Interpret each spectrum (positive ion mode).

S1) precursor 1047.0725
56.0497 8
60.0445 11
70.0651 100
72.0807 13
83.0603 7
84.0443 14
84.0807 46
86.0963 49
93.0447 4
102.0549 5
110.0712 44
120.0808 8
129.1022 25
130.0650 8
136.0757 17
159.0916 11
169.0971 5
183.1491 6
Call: By mass alone: 159.0916 C10H11N2+, 136.0757 C8H10NO+, 130.0650 C9H8N+, 129.1022 C6H13N2O+, 120.0808 C8H10N+, 110.0712 C5H8N3+, 102.0549 C4H8NO2+, 86.0963 C5H12N+, 84.0807 C5H10N+, 84.0443 C4H6NO+, 83.0603 C4H7N2+, 72.0807 C4H10N+, 70.0651 C4H8N+, 60.0445 C2H6NO+, 56.0497 C3H6N+. Commonly read as 136.0757 (tyrosine immonium), 110.0712 (histidine immonium), 86.0963 (leucine or isoleucine immonium), though other structures fit. It comes off at 290 s.

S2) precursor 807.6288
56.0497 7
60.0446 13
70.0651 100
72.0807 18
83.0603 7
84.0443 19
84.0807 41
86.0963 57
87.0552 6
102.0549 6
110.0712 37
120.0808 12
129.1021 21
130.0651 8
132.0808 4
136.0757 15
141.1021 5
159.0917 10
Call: By mass alone: 159.0917 C10H11N2+, 136.0757 C8H10NO+, 130.0651 C9H8N+, 129.1021 C6H13N2O+, 120.0808 C8H10N+, 110.0712 C5H8N3+, 102.0549 C4H8NO2+, 87.0552 C3H7N2O+, 86.0963 C5H12N+, 84.0807 C5H10N+, 84.0443 C4H6NO+, 83.0603 C4H7N2+, 72.0807 C4H10N+, 70.0651 C4H8N+, 60.0446 C2H6NO+, 56.0497 C3H6N+. Commonly read as 136.0757 (tyrosine immonium), 110.0712 (histidine immonium), 86.0963 (leucine or isoleucine immonium), though other structures fit. It comes off at 290 s.

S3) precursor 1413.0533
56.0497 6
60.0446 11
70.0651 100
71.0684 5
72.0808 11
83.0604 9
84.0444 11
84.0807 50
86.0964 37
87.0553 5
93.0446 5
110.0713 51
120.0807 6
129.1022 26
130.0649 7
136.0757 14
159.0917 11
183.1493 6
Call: By mass alone: 159.0917 C10H11N2+, 136.0757 C8H10NO+, 130.0649 C9H8N+, 129.1022 C6H13N2O+, 120.0807 C8H10N+, 110.0713 C5H8N3+, 93.0446 C5H5N2+, 87.0553 C3H7N2O+, 86.0964 C5H12N+, 84.0807 C5H10N+, 84.0444 C4H6NO+, 83.0604 C4H7N2+, 72.0808 C4H10N+, 70.0651 C4H8N+, 60.0446 C2H6NO+, 56.0497 C3H6N+. Commonly read as 110.0713 (histidine immonium), 86.0964 (leucine or isoleucine immonium), 84.0807 (lysine or pipecolate immonium), though other structures fit. It comes off at 290 s.

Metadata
Species: Mus musculus
Mass spectrometer: Q Exactive
Material: cecum
Genotype: Baat knockout
Extract: 70% methanol
Dataset: BAAT knockout mouse metabolome
